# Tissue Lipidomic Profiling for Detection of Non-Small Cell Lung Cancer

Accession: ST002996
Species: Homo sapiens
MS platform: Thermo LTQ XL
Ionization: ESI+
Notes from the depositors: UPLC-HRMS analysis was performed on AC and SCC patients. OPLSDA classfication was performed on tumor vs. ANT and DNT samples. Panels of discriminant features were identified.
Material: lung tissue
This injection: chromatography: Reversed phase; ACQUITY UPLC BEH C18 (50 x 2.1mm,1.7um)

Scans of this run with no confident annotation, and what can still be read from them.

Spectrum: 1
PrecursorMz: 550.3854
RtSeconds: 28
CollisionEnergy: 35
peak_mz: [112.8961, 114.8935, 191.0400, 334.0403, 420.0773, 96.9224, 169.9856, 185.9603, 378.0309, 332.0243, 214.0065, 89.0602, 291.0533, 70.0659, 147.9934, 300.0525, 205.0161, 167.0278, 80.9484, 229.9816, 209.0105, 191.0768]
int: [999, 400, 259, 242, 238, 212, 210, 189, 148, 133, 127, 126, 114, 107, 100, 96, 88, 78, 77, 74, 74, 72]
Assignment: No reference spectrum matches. No formula scored well.

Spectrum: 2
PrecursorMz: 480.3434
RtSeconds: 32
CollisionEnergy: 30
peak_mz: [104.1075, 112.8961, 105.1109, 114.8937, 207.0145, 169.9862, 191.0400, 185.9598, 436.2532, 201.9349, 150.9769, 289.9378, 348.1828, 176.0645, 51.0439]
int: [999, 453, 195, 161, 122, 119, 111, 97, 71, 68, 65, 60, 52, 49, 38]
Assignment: Probably LPC O-16:1, C24H50NO6P, as [M+H]+.

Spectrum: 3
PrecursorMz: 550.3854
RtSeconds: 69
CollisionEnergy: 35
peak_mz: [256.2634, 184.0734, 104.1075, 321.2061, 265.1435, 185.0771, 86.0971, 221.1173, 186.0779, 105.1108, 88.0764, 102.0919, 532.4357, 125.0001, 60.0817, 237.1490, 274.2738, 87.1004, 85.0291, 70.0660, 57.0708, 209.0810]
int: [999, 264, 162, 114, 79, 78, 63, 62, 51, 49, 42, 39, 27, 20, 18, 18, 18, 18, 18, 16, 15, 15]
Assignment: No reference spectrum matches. Tentative formulas, best first: C28H57NO7P+ (64% of fragment height). Top candidate: [M+H]+ of C28H56NO7P. If C28H57NO7P+: fragments: 265.1435 C15H21O4+, 256.2634 C16H34NO+, 221.1173 C13H17O3+, 184.0734 C5H15NO4P+, 104.1075 C5H14NO+, 88.0764 C4H10NO+, 86.0971 C5H12N+.

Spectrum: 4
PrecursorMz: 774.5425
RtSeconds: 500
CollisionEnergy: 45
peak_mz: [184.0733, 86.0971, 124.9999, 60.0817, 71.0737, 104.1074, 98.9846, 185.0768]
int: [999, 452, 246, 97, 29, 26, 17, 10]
label: ["C5H15NO4P+", "C5H12N+", "C2H6O4P+", "C3H10N+", null, null, null, null]
Assignment: Ion formula probably C45H77NO7P+. The call may need more than this one scan.

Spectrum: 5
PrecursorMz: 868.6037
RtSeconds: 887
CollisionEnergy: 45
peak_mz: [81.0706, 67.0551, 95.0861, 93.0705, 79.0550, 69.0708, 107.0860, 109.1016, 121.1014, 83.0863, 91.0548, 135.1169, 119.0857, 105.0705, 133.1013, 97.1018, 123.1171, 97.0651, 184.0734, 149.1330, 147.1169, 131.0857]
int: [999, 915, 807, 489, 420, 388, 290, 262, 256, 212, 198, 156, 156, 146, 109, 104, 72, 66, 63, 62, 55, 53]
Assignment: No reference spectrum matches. No formula scored well.
